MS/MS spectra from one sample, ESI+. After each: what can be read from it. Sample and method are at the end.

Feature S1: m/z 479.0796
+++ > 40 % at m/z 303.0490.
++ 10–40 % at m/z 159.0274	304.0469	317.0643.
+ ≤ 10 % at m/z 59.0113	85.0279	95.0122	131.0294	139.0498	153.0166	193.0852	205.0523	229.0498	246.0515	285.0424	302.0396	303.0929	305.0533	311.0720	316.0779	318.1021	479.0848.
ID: [M+H]+ of C21H18O13; a weak lead is Quercetin-3-O-glucuronide, O=C(O)C1OC(Oc2c(-c3ccc(O)c(O)c3)oc3cc(O)cc(O)c3c2=O)C(O)C(O)C1O or something close to it. Confidence 0.61. RT 8.2 min.
Possible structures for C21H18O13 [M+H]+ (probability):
Quercetin-3-O-glucuronide, O=C(O)C1OC(Oc2c(-c3ccc(O)c(O)c3)oc3cc(O)cc(O)c3c2=O)C(O)C(O)C1O (61%)
none of these (39%)
Peak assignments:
479.0848: C21H19O13+ (precursor)
317.0643: C16H13O7+
303.0490: C15H11O7+
229.0498: C13H9O4+
193.0852: C11H13O3+
95.0122: C5H3O2+
85.0279: C4H5O2+

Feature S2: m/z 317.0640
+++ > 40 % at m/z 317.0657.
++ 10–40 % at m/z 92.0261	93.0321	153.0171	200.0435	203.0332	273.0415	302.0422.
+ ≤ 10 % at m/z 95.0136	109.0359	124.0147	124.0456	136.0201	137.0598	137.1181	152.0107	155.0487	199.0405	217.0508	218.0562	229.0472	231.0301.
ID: The ion is C16H13O7+. This scan alone may not settle the call. RT 8.0 min.

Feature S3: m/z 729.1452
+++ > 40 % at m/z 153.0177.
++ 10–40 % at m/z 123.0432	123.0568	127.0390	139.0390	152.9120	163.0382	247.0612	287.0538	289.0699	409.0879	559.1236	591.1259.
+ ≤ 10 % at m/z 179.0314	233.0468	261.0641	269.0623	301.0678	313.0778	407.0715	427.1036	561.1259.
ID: Best ion formula, uncertain: C37H29O16+. This scan alone may not settle the call. Confidence 0.77. RT 8.4 min.
Peak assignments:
591.1259: C34H23O10+
559.1236: C30H23O11+
427.1036: C22H19O9+
289.0699: C15H13O6+
287.0538: C15H11O6+
163.0382: C9H7O3+
153.0177: C7H5O4+
139.0390: C7H7O3+
127.0390: C6H7O3+
123.0432: C7H7O2+

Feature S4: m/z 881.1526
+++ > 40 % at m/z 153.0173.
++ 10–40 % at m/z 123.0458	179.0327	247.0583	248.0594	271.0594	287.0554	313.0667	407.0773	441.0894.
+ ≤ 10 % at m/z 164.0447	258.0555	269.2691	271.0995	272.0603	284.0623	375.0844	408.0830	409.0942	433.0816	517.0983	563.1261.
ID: Best ion formula, uncertain: C44H33O20+. Confidence 0.60. RT 8.2 min.
Peak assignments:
517.0983: C24H21O13+
407.0773: C22H15O8+
375.0844: C22H15O6+
287.0554: C15H11O6+
271.0594: C15H11O5+
247.0583: C13H11O5+
179.0327: C9H7O4+
153.0173: C7H5O4+

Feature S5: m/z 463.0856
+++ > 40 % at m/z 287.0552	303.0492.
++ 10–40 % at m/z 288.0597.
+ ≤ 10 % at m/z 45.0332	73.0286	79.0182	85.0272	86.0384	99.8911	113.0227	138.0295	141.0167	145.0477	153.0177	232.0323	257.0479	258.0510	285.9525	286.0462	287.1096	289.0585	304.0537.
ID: [M+H]+ of C21H18O12; a weak lead is Kaempferol 3-glucuronide, O=C(O)C1OC(Oc2c(-c3ccc(O)cc3)oc3cc(O)cc(O)c3c2=O)C(O)C(O)C1O or something close to it. Confidence 0.58. RT 8.0 min.
Possible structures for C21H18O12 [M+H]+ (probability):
Kaempferol 3-glucuronide, O=C(O)C1OC(Oc2c(-c3ccc(O)cc3)oc3cc(O)cc(O)c3c2=O)C(O)C(O)C1O (18%)
O=CC(O)C(O)C(O)C(O)C(=O)Oc1c(-c2ccc(O)cc2)oc2cc(O)cc(O)c2c1=O (6%)
none of these (76%)
Peak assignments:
303.0492: C15H11O7+
287.0552: C15H11O6+
153.0177: C7H5O4+
113.0227: C5H5O3+
85.0272: C4H5O2+
79.0182: C5H3O+
73.0286: C3H5O2+
45.0332: C2H5O+

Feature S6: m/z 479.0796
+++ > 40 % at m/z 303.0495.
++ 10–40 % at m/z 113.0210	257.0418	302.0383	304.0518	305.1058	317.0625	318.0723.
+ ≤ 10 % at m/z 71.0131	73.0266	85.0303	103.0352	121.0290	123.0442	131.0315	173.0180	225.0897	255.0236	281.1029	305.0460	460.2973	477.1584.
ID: The ion is C21H19O13+. This scan alone may not settle the call. RT 8.1 min.

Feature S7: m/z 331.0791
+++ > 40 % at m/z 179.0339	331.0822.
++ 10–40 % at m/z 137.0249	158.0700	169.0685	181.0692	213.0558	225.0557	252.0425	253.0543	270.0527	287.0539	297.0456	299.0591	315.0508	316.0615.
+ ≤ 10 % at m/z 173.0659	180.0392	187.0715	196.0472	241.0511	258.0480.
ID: The ion is C17H15O7+. RT 7.9 min.

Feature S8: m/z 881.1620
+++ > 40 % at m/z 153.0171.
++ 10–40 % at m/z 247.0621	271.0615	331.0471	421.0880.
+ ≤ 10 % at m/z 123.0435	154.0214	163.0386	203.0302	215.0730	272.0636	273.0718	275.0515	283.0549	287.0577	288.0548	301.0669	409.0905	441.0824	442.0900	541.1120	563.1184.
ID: Best ion formula, uncertain: C34H41O25S+. This scan alone may not settle the call. Confidence 0.77. RT 8.1 min.
Peak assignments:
563.1184: C26H27O12S+
541.1120: C27H25O10S+
421.0880: C27H17O3S+
331.0471: C13H15O8S+
301.0669: C20H13OS+
287.0577: C12H15O6S+
275.0515: C18H11OS+
273.0718: C19H13S+
271.0615: C12H15O5S+
247.0621: C10H15O5S+
215.0730: C10H15O3S+
163.0386: C9H7O3+
153.0171: C7H5O4+
123.0435: C7H7O2+

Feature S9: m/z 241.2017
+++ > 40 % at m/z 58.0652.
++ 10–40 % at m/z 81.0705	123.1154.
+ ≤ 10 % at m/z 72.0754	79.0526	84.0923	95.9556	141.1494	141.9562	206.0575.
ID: Fragments with one fitting formula: 58.0652 C3H8N+. RT 8.2 min.

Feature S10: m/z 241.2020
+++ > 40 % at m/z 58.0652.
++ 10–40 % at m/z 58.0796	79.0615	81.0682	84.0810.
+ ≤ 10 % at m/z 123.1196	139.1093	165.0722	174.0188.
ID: Fragments with one fitting formula: 84.0810 C5H10N+, 58.0652 C3H8N+. Commonly read as 84.0810 (lysine or pipecolate immonium), though other structures fit. RT 8.1 min.

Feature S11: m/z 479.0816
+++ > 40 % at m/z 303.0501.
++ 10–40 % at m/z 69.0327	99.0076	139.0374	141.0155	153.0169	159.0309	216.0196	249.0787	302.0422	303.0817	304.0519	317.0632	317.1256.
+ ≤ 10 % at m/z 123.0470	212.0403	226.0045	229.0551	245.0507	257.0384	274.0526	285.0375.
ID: [M+H]+ of C21H18O13; a weak lead is Quercetin-3-O-glucuronide, O=C(O)C1OC(Oc2c(-c3ccc(O)c(O)c3)oc3cc(O)cc(O)c3c2=O)C(O)C(O)C1O or something close to it. Confidence 0.63. RT 8.2 min.
Peak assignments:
317.0632: C16H13O7+
303.0501: C15H11O7+
302.0422: C15H10O7+•
285.0375: C15H9O6+
153.0169: C7H5O4+
99.0076: C4H3O3+
69.0327: C4H5O+

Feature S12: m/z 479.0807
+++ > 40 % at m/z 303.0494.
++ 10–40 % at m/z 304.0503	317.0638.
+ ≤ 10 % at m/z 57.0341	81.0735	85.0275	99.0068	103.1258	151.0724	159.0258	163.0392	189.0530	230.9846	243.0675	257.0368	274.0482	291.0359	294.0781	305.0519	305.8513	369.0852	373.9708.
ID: [M+H]+ of C21H18O13; a weak lead is Quercetin-3-O-glucuronide, O=C(O)C1OC(Oc2c(-c3ccc(O)c(O)c3)oc3cc(O)cc(O)c3c2=O)C(O)C(O)C1O or something close to it. Likely class: Flavonoids. Confidence 0.55. RT 8.4 min.
Possible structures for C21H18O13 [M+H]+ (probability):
Quercetin-3-O-glucuronide, O=C(O)C1OC(Oc2c(-c3ccc(O)c(O)c3)oc3cc(O)cc(O)c3c2=O)C(O)C(O)C1O (10%)
none of these (90%)
Peak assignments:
317.0638: C16H13O7+
303.0494: C15H11O7+
189.0530: C11H9O3+
99.0068: C4H3O3+
85.0275: C4H5O2+
57.0341: C3H5O+

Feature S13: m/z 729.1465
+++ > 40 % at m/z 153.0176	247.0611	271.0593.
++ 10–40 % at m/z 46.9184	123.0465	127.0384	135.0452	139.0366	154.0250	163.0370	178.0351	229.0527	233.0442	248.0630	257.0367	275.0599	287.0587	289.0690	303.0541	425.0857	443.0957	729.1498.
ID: Likely formula C37H28O16 ([M+H]+, ion C37H29O16+). This scan alone may not settle the call. Confidence 0.75. RT 8.2 min.
Peak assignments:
729.1498: C37H29O16+ (precursor)
443.0957: C22H19O10+
425.0857: C22H17O9+
289.0690: C15H13O6+
271.0593: C15H11O5+
247.0611: C13H11O5+
233.0442: C12H9O5+
154.0250: C7H6O4+•
153.0176: C7H5O4+
127.0384: C6H7O3+

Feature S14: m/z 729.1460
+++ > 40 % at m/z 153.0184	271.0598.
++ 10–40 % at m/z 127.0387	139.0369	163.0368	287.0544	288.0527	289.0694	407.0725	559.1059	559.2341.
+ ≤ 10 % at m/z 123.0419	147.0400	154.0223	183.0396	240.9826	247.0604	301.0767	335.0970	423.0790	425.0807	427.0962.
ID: Likely formula C37H28O16 ([M+H]+, ion C37H29O16+). This scan alone may not settle the call. Confidence 0.75. RT 8.2 min.
Peak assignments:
559.1059: C26H23O14+
427.0962: C29H15O4+
289.0694: C15H13O6+
287.0544: C15H11O6+
271.0598: C15H11O5+
247.0604: C13H11O5+
240.9826: C5H5O11+
153.0184: C7H5O4+
127.0387: C6H7O3+

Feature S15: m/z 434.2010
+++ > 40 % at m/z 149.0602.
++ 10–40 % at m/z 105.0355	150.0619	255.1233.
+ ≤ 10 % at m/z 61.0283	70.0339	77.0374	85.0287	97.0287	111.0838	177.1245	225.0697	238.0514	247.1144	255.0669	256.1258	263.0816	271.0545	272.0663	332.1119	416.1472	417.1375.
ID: Fragments with one fitting formula: 85.0287 C4H5O2+, 61.0283 C2H5O2+. RT 8.1 min.

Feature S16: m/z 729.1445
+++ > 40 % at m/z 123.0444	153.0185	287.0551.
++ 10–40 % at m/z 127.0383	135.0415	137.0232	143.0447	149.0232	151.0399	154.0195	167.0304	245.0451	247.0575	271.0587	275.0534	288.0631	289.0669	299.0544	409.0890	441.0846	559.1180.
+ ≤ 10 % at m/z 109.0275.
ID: Likely formula C37H28O16 ([M+H]+, ion C37H29O16+). Confidence 0.76. RT 8.2 min.
Peak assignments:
409.0890: C22H17O8+
299.0544: C16H11O6+
288.0631: C15H12O6+•
287.0551: C15H11O6+
275.0534: C14H11O6+
271.0587: C15H11O5+
245.0451: C13H9O5+
153.0185: C7H5O4+
149.0232: C8H5O3+
137.0232: C7H5O3+
127.0383: C6H7O3+
123.0444: C7H7O2+
109.0275: C6H5O2+

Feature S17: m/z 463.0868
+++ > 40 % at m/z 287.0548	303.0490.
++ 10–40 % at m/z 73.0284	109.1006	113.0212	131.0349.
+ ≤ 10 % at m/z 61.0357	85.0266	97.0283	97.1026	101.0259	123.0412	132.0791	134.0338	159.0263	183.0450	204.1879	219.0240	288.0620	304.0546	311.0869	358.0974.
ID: Likely formula C21H18O12 ([M+H]+, ion C21H19O12+). This scan alone may not settle the call. Confidence 0.83. RT 8.0 min.
Possible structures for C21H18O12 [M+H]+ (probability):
Scutellarein-7-glucuronide, O=C(O)C1OC(Oc2cc3oc(-c4ccc(O)cc4)cc(=O)c3c(O)c2O)C(O)C(O)C1O (9%)
Kaempferol 3-glucuronide, O=C(O)C1OC(Oc2c(-c3ccc(O)cc3)oc3cc(O)cc(O)c3c2=O)C(O)C(O)C1O (3%)
none of these (88%)
Peak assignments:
303.0490: C15H11O7+
287.0548: C15H11O6+
97.0283: C5H5O2+
73.0284: C3H5O2+

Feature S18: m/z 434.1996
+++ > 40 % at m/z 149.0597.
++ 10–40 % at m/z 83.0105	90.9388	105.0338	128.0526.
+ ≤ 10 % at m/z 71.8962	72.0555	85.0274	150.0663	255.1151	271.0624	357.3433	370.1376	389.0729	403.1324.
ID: Best ion formula, uncertain: C19H32NO10+. Confidence 0.64. RT 8.1 min.
Peak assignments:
149.0597: C9H9O2+
105.0338: C7H5O+
85.0274: C4H5O2+

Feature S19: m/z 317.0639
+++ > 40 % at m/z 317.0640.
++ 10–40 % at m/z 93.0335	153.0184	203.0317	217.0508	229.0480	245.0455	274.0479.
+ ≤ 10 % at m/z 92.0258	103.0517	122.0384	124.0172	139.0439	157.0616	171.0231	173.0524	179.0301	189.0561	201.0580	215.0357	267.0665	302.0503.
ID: The ion is C16H13O7+. This scan alone may not settle the call. RT 7.9 min.

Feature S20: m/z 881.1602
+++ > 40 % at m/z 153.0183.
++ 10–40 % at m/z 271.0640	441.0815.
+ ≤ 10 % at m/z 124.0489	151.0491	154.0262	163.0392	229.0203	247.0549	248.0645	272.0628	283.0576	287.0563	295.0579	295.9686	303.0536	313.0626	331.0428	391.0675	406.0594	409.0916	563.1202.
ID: Best ion formula, uncertain: C34H41O25S+. This scan alone may not settle the call. Confidence 0.80. RT 8.2 min.
Peak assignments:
409.0916: C22H17O8+
287.0563: C12H15O6S+
283.0576: C20H11S+
163.0392: C9H7O3+
153.0183: C7H5O4+

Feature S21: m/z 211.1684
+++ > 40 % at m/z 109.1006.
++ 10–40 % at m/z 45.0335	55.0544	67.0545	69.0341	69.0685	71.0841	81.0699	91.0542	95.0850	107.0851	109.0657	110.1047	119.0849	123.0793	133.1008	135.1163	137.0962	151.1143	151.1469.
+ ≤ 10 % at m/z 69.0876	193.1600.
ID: Likely formula C13H22O2 ([M+H]+, ion C13H23O2+). Confidence 0.79. RT 8.1 min.
Peak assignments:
151.1469: C11H19+ (loss of C2H4O2)
137.0962: C9H13O+ (loss of C4H10O)
135.1163: C10H15+ (loss of C3H8O2)
133.1008: C10H13+ (loss of C3H10O2)
123.0793: C8H11O+ (loss of C5H12O)
109.1006: C8H13+
107.0851: C8H11+
95.0850: C7H11+
91.0542: C7H7+
81.0699: C6H9+
69.0341: C4H5O+
67.0545: C5H7+
55.0544: C4H7+
45.0335: C2H5O+

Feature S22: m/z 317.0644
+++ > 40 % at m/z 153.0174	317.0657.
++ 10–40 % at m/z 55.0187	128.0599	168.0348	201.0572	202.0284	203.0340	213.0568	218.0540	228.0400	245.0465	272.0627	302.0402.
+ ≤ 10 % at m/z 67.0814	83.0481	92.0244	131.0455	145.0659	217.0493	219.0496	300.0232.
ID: The ion is C16H13O7+. RT 7.9 min.

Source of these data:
Species: Nepenthes x ventrata
Mass spectrometer: Bruker Daltonics maXis series
Sample: time: 72 h; treatment: fed Drosophila melanogaster; material: leaf blade; method: concentrated injection, positive mode; extract: polar (methanol buffer)
Dataset: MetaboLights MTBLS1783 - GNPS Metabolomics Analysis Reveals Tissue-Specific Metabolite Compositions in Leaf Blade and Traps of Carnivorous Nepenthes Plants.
